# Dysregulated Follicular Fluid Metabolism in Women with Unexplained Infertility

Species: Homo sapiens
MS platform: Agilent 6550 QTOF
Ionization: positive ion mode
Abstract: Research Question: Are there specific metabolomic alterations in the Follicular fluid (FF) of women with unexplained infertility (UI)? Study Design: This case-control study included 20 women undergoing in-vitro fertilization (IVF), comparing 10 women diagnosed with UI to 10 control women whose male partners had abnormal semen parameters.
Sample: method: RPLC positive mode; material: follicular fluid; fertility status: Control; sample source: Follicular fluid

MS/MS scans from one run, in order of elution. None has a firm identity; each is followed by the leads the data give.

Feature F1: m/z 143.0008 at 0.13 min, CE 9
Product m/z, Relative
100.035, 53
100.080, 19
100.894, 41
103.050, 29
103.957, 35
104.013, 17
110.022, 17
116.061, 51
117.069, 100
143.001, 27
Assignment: By mass alone: 110.022 C5H4NO2+.

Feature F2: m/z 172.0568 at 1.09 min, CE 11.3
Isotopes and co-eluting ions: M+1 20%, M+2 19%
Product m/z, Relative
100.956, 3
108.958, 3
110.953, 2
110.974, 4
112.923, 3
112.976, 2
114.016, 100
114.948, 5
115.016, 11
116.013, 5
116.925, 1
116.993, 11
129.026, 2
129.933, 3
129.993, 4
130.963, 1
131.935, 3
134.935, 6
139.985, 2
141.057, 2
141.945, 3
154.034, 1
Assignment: Likely magnesium adduct ion: MgC5H9N4Na+.

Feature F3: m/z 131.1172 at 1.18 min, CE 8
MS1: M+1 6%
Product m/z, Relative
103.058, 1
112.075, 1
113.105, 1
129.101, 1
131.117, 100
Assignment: Ion formula C6H15N2O+; adduct and structure open. This scan alone may not settle the call.

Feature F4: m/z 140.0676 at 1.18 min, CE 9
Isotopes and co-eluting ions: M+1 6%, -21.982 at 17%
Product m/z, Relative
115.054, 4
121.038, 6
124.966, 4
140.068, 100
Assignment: Tentative composition C5H11NNaO2+. This ion alone may not settle the call.

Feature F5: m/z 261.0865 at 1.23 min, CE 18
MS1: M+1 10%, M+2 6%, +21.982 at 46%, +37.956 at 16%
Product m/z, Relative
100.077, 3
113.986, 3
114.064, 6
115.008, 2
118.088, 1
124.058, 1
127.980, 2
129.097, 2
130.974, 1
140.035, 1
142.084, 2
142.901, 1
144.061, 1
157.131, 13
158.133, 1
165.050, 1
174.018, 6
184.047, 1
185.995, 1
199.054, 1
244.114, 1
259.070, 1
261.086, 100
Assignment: Ion formula C8H18N2NaO4S+; adduct and structure open. This scan alone may not settle the call.

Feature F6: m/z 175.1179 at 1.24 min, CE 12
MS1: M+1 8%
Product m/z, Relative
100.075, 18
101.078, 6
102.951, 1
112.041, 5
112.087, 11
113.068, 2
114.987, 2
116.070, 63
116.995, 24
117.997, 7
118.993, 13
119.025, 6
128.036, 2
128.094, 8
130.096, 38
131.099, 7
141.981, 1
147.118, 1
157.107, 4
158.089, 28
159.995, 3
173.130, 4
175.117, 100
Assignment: [M+H]+ of C6H14N4O2; a weak lead is Arginine, NC(N)=NCCCC(N)C(=O)O or something close to it. This scan alone may not settle the call.
Annotated peaks: 100.075: C5H10NO+ loss of CH5N3O; 112.087: C5H10N3+ loss of CH5NO2; 116.070: C5H10NO2+ loss of CH5N3; 130.096: C5H12N3O+ loss of CH3NO; 157.107: C6H13N4O+ loss of H2O; 175.117: C6H15N4O2+ (precursor)
Candidates for C6H14N4O2 [M+H]+, with the chance of each: Arginine, NC(N)=NCCCC(N)C(=O)O: 0.41; other: 0.59

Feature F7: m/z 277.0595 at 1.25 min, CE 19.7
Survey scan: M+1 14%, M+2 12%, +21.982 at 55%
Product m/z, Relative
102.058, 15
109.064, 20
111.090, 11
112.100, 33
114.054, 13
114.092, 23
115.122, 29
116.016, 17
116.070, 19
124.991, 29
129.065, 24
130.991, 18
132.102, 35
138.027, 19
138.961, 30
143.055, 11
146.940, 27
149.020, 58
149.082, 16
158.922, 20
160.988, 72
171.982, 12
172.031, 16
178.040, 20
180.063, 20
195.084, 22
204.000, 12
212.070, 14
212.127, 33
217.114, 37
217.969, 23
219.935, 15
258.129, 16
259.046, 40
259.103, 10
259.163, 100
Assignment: By mass alone: 116.070 C5H10NO2+, 114.054 C5H8NO2+, 111.090 C6H11N2+.

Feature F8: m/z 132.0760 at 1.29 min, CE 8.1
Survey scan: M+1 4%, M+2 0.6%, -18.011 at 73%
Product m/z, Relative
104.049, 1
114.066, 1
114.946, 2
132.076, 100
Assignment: Likely formula C4H9N3O2 ([M+H]+, ion C4H10N3O2+).

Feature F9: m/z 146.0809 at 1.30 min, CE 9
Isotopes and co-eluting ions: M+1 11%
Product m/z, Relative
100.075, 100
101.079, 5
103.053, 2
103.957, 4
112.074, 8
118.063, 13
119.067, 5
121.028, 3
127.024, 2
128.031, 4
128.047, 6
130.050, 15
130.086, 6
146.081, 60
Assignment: Tentative composition C6H12NO3+.
Annotated peaks: 100.075: C5H10NO+ loss of CH2O2; 130.050: C5H8NO3+ loss of CH4; 146.081: C6H12NO3+ (precursor)

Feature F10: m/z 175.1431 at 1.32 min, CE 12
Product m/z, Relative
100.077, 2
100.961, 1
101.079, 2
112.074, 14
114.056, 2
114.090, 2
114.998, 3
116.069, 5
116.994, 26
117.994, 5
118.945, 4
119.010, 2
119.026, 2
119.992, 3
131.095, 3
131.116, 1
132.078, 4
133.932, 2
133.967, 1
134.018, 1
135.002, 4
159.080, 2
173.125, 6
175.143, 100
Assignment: By mass alone: 116.069 C5H10NO2+. The spectrum may be mixed.

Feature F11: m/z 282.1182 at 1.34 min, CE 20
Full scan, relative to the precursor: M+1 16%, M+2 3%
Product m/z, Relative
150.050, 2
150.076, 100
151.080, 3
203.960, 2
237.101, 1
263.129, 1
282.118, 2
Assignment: Tentative composition C11H16N5O4+. Class: Purine nucleosides.
Annotated peaks: 150.076: C6H8N5+; 282.118: C11H16N5O4+ (precursor)

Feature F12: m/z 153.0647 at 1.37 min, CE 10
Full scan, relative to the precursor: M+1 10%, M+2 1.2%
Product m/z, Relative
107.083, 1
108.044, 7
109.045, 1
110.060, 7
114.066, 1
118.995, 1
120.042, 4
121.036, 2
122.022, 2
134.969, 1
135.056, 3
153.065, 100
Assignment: Ion formula C7H9N2O2+; adduct and structure open. This scan alone may not settle the call.
Annotated peaks: 108.044: C6H6NO+ loss of CH3NO; 110.060: C6H8NO+ loss of HNCO; 122.022: C6H4NO2+ loss of CH5N; 153.065: C7H9N2O2+ (precursor)

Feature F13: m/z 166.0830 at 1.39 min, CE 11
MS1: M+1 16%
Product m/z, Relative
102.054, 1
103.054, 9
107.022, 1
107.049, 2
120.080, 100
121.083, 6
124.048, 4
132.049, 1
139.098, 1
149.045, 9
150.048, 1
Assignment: No annotation.

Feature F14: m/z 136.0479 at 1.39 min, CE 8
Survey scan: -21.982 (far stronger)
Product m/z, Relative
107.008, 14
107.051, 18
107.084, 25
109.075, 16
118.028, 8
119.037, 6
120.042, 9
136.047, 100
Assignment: Unknown.

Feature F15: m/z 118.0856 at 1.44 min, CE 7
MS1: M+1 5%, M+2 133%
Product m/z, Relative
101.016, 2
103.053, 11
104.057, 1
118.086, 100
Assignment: Ion formula C5H12NO2+; adduct and structure open.
